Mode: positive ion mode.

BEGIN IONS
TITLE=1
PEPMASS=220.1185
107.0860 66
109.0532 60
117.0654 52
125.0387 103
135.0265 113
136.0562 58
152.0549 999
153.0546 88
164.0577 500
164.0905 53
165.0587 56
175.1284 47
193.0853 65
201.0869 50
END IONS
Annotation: Neutral losses: C5H8 to 152.0549. Retention 191 s.

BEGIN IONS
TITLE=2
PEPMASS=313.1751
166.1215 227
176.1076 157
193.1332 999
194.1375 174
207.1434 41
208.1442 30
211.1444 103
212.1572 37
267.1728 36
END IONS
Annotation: Ranked ion formulas (unconfirmed): C15H25N2O5+ 0.84. If right, neutral C15H24N2O5, [M+H]+. Under C15H25N2O5+: assigned ions: 211.1444 C11H19N2O2+, 193.1332 C11H17N2O+, 176.1076 C11H14NO+, 166.1215 C10H16NO+. Retention 176 s.

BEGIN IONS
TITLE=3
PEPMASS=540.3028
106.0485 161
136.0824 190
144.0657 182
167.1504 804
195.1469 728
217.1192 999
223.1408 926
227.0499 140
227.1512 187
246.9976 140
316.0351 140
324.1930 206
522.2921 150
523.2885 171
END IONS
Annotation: Neutral losses: H2O to 522.2921. By mass alone: 144.0657 C6H10NO3+, 106.0485 C3H8NO3+. Retention 151 s.

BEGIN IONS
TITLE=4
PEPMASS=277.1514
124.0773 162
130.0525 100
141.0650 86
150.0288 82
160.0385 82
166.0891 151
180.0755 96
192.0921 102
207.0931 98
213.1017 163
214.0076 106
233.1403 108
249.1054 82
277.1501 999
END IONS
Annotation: The ion is C13H22N2NaO3+. Another ion of the same compound would help confirm this. Retention 170 s.

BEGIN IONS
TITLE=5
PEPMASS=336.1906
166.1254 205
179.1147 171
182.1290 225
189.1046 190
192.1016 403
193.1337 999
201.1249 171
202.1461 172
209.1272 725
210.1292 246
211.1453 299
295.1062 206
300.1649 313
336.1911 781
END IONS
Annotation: Ranked ion formulas (unconfirmed): C17H26N3O4+ 0.70. If right, neutral C17H25N3O4, [M+H]+. Under C17H26N3O4+: peaks explained: 211.1453 C11H19N2O2+, 209.1272 C11H17N2O2+, 201.1249 C9H17N2O3+, 193.1337 C11H17N2O+, 192.1016 C11H14NO2+, 182.1290 C9H16N3O+. Retention 172 s.

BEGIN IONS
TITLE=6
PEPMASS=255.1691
98.0954 226 C6H12N+
112.0758 103 C6H10NO+
128.0719 75 C6H10NO2+
136.1076 32
140.1442 59 C9H18N+
168.1324 102
194.1379 33
196.1333 999 C11H18NO2+ (C2H5NO lost)
197.1329 125
198.1551 31
213.1586 839 C11H21N2O2+ (C2H2O lost)
214.1654 171
255.1711 102 C13H23N2O3+ (precursor)
END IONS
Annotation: C13H23N2O3+; most likely C13H22N2O3 as [M+H]+. No structure assigned. (p = 0.80). Retention 172 s.

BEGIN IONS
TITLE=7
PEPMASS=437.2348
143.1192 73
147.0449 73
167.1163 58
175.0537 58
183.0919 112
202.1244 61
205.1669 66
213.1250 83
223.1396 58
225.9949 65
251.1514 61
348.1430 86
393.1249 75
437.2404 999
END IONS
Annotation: By mass alone: 143.1192 C7H15N2O+. Retention 175 s.

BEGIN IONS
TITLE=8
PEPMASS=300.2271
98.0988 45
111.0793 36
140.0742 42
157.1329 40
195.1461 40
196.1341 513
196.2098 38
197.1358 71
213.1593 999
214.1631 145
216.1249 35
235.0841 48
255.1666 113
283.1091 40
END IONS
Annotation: Ranked ion formulas (unconfirmed): C15H30N3O3+ 0.19. Retention 172 s.

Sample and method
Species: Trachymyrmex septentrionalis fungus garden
MS platform: maXis
Method: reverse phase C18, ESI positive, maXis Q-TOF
Material: fungus garden
Extract: dichloromethane-methanol 2:1
Latitude and longitude as deposited: 34.92 N, 79.35 W
Dataset: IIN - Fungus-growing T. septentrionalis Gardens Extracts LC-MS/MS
Keywords: Trachymyrmex septentrionalis, Fungus-growing ants
